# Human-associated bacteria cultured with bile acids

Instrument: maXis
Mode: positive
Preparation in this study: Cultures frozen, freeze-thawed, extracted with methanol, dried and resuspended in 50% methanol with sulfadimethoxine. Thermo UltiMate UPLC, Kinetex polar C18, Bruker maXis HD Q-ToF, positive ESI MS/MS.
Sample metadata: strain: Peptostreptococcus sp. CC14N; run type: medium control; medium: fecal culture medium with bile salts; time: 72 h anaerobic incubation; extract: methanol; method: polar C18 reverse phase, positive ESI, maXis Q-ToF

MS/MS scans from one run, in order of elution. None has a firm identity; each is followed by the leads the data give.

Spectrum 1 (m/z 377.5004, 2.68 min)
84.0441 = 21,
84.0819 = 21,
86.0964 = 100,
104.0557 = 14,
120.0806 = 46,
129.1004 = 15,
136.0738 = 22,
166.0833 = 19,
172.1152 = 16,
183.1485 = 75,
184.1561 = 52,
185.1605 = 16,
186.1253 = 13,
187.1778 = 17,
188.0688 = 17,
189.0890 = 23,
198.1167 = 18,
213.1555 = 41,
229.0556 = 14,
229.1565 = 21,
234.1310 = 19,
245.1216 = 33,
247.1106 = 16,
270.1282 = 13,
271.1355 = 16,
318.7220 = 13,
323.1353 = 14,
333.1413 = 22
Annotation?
Low-mass fragments fit 120.0806 C8H10N+, 86.0964 C5H12N+, 84.0441 C4H6NO+. Commonly read as 120.0806 (phenylalanine immonium), 86.0964 (leucine or isoleucine immonium), 84.0441 (glutamate or glutamine fragment), though other structures fit. No confident formula. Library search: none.

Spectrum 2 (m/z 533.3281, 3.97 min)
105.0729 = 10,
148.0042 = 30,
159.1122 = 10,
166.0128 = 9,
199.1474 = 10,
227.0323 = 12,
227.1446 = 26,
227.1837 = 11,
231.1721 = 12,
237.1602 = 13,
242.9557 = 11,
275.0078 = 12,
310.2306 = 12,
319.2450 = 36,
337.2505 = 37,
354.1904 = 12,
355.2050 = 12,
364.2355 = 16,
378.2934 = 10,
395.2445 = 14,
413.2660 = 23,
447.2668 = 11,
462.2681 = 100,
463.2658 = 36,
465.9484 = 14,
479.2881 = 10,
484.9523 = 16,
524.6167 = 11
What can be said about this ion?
Tentatively Taurocholic acid, CC(CCC(=O)NCCS(=O)(=O)O)C1CCC2C3C(O)CC4CC(O)CCC4(C)C3CC(O)C12C or a related isomer (C26H45NO7S, [M+NH4]+). Likely class: Steroids and steroid derivatives. Estimated probability 0.56.
Chance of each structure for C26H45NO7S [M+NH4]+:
Taurocholic acid, CC(CCC(=O)NCCS(=O)(=O)O)C1CCC2C3C(O)CC4CC(O)CCC4(C)C3CC(O)C12C (22%)
CC(CCC(=O)NCCS(=O)(=O)O)C1CCC2C3CC(O)C4CC(O)CCC4(C)C3CC(O)C12C (5%)
something else (73%)
Fragment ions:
m/z 105.0729 C5H13S+
m/z 159.1122 C7H15N2O2+
m/z 166.0128 C7H4NO4+
m/z 199.1474 C15H19+
m/z 227.0323 C5H11N2O6S+
m/z 227.1837 C14H27S+
m/z 237.1602 C13H21N2O2+
m/z 319.2450 C21H35S+
m/z 354.1904 C18H28NO6+
m/z 355.2050 C18H31N2O3S+
m/z 447.2668 C25H39N2O3S+ (loss of CH10O4)
m/z 462.2681 C26H40NO4S+ (loss of H9NO3)

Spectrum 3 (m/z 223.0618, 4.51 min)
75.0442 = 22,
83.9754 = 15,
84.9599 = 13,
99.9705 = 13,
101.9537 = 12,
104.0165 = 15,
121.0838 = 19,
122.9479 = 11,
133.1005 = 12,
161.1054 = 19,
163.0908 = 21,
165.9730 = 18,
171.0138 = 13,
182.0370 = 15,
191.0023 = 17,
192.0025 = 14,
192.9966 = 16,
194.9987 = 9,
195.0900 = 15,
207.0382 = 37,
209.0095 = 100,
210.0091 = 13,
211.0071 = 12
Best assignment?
Probably not a sample metabolite as such: iron adduct ion, FeC7H19O4+. This scan alone may not settle the call. Estimated probability 0.77.

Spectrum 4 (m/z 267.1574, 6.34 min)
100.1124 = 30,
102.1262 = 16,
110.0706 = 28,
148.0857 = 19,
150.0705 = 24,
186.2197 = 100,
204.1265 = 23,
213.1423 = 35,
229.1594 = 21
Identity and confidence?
Low-mass fragments fit 110.0706 C5H8N3+, 100.1124 C6H14N+. Commonly read as 110.0706 (histidine immonium), though other structures fit. No confident formula. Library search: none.

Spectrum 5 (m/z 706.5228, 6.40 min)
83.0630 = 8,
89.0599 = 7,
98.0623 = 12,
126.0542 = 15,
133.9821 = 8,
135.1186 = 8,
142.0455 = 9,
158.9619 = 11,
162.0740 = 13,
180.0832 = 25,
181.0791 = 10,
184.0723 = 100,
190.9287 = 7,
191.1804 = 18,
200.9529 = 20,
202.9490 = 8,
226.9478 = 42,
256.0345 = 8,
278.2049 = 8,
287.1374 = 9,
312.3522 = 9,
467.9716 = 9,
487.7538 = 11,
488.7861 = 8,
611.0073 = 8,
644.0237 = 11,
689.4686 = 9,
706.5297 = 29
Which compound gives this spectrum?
Low-mass fragments fit 89.0599 C4H9O2+. No confident formula. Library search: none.
